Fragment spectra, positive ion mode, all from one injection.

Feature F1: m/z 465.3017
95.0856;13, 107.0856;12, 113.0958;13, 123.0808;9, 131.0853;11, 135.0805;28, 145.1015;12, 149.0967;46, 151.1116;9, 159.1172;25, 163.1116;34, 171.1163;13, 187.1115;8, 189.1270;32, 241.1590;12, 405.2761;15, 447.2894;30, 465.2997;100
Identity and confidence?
Tentative composition C30H41O4+. Elutes at 3.8 min.
Assigned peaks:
m/z 465.2997 C30H41O4+ precursor
m/z 447.2894 C30H39O3+ loss of H2O
m/z 241.1590 C17H21O+
m/z 189.1270 C13H17O+
m/z 187.1115 C13H15O+
m/z 171.1163 C13H15+
m/z 163.1116 C11H15O+
m/z 159.1172 C12H15+
m/z 151.1116 C10H15O+
m/z 149.0967 C10H13O+
m/z 145.1015 C11H13+
m/z 135.0805 C9H11O+
m/z 131.0853 C10H11+
m/z 123.0808 C8H11O+
m/z 113.0958 C7H13O+
m/z 107.0856 C8H11+
m/z 95.0856 C7H11+

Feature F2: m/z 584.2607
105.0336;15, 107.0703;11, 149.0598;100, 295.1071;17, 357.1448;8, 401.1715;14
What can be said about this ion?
Tentative composition C30H38N3O9+. Elutes at 4.7 min.
Assigned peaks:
m/z 401.1715 C21H25N2O6+
m/z 357.1448 C19H21N2O5+
m/z 295.1071 C17H15N2O3+
m/z 149.0598 C9H9O2+
m/z 107.0703 C4H11O3+
m/z 105.0336 C7H5O+

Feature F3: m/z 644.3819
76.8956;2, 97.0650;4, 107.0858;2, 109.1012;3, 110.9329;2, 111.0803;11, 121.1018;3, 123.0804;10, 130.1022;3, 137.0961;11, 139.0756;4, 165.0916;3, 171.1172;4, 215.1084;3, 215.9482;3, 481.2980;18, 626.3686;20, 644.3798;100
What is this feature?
By mass alone: 171.1172 C13H15+, 121.1018 C9H13+, 109.1012 C8H13+, 107.0858 C8H11+, 97.0650 C6H9O+. No formula scored well. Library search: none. Elutes at 3.3 min.

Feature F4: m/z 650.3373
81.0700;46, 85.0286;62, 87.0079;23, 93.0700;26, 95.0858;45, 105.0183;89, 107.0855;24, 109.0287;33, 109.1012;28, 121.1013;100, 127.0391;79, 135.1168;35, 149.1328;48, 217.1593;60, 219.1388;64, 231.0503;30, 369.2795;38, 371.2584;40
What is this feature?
C30H52NO14+; most likely C30H48O14 as [M+NH4]+. No structure assigned. Elutes at 4.2 min.
Assigned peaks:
m/z 231.0503 C9H11O7+
m/z 219.1388 C14H19O2+
m/z 217.1593 C15H21O+
m/z 149.1328 C11H17+
m/z 135.1168 C10H15+
m/z 127.0391 C6H7O3+
m/z 121.1013 C9H13+
m/z 109.1012 C8H13+
m/z 109.0287 C6H5O2+
m/z 107.0855 C8H11+
m/z 105.0183 C3H5O4+
m/z 95.0858 C7H11+
m/z 93.0700 C7H9+
m/z 87.0079 C3H3O3+
m/z 85.0286 C4H5O2+
m/z 81.0700 C6H9+

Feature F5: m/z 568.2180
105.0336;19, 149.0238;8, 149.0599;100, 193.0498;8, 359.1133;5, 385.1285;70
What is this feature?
Tentative formulas, best first: C30H34NO10+ (96% of fragment height). Assuming C30H34NO10+: peaks explained: 385.1285 C21H21O7+, 359.1133 C19H19O7+, 193.0498 C10H9O4+, 149.0599 C9H9O2+, 149.0238 C8H5O3+, 105.0336 C7H5O+. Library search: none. Elutes at 5.3 min.

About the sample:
Organism or sample type: Cucumis melo
Acquired on: Q Exactive
Material: root
Treatment: uninoculated control
Title: bacterized plants
